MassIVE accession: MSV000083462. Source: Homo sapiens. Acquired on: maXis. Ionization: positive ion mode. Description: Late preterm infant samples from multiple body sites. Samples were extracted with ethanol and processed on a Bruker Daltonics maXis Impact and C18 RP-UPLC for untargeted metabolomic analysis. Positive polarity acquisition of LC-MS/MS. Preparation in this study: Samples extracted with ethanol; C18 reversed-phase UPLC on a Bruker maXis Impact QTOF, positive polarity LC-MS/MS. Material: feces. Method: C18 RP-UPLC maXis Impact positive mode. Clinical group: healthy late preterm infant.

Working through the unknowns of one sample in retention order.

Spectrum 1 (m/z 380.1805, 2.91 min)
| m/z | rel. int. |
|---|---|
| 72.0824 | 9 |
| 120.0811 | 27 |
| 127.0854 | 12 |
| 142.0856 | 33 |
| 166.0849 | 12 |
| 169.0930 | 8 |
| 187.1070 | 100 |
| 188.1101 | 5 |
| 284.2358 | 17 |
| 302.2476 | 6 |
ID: [M+H]+ of C18H25N3O6; a weak lead is Asp-Val-Phe, CC(C)C(NC(=O)C(N)CC(=O)O)C(=O)NC(Cc1ccccc1)C(=O)O or something close to it.
Peaks: 120.0811 C8H10N+; 127.0854 C6H11N2O+; 142.0856 C7H12NO2+; 187.1070 C8H15N2O3+
Chance of each structure for C18H25N3O6 [M+H]+: Asp-Val-Phe, CC(C)C(NC(=O)C(N)CC(=O)O)C(=O)NC(Cc1ccccc1)C(=O)O 0.65; not listed 0.35

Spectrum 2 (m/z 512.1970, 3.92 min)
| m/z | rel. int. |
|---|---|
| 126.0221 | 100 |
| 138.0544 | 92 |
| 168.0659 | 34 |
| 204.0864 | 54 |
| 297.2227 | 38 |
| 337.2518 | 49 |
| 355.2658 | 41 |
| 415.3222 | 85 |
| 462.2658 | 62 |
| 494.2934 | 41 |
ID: Ion formula probably C20H34NO14+. Some main peaks are unassigned, so the spectrum may be mixed.

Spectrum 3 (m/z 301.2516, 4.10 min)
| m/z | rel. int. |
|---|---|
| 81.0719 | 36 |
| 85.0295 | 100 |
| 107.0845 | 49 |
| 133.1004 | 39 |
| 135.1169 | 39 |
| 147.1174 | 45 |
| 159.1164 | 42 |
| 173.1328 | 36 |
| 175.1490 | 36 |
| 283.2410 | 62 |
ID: Ion formula C21H33O+; adduct and structure open.
Peaks: 107.0845 C8H11+; 133.1004 C10H13+; 135.1169 C10H15+; 147.1174 C11H15+; 159.1164 C12H15+; 173.1328 C13H17+; 175.1490 C13H19+; 283.2410 C21H31+

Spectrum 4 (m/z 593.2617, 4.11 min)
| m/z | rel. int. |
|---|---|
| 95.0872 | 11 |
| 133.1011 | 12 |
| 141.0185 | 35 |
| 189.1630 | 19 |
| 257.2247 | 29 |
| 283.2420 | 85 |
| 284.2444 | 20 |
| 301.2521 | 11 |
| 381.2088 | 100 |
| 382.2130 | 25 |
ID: By mass alone: 133.1011 C10H13+.

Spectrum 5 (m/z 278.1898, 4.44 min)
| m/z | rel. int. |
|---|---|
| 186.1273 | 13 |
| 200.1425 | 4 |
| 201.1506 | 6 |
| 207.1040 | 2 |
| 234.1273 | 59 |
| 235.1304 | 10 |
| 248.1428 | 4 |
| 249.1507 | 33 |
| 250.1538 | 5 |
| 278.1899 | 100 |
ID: Tentative formulas, best first: C20H24N+, score 0.95. The first would be C20H23N as [M+H]+. If C20H24N+: assigned ions: 248.1428 C18H18N+, 234.1273 C17H16N+, 200.1425 C14H18N+, 186.1273 C13H16N+.

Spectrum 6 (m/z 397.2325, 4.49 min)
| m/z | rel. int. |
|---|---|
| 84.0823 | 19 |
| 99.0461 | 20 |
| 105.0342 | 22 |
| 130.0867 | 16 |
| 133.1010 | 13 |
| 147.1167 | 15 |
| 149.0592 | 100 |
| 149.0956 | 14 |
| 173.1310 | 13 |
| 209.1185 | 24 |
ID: By mass alone: 147.1167 C11H15+, 133.1010 C10H13+.

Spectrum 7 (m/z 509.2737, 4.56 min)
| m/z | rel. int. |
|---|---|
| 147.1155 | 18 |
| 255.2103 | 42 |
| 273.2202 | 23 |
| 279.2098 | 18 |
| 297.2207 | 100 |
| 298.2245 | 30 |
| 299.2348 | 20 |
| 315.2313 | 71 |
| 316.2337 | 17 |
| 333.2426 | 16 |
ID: Ion formula probably C27H41O9+. Another ion of the same compound would help confirm this.
Peaks: 147.1155 C11H15+; 255.2103 C19H27+; 273.2202 C19H29O+; 279.2098 C21H27+; 297.2207 C21H29O+; 299.2348 C21H31O+; 315.2313 C21H31O2+; 333.2426 C21H33O3+

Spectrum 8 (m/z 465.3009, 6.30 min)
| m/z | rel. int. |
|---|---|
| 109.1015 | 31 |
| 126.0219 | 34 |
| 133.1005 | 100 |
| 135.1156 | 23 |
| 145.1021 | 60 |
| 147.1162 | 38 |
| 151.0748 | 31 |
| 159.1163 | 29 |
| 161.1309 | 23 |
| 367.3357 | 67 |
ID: Tentative formulas, best first: C27H45O4S+, score 0.12. By mass alone: 145.1021 C11H13+, 109.1015 C8H13+.

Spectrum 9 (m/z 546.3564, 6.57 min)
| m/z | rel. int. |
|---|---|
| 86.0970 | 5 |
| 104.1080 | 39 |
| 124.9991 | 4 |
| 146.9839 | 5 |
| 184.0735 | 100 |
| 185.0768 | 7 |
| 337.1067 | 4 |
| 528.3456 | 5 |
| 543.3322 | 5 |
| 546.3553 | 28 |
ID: Likely the lipid LPC 20:3 (C28H52NO7P, [M+H]+).
Peaks: 86.0970 C5H12N+; 104.1080 C5H14NO+; 124.9991 C2H6O4P+; 146.9839 C4H4O4P+; 184.0735 C5H15NO4P+; 528.3456 C28H51NO6P+; 546.3553 C28H53NO7P+ precursor

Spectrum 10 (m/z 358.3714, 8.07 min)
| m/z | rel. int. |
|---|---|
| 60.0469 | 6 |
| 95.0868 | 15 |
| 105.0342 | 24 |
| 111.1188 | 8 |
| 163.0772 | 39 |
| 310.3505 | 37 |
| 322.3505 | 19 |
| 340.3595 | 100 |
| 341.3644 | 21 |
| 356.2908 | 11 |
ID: Neutral losses: H2O to 340.3595, 2 H2O to 322.3505. By mass alone: 95.0868 C7H11+.
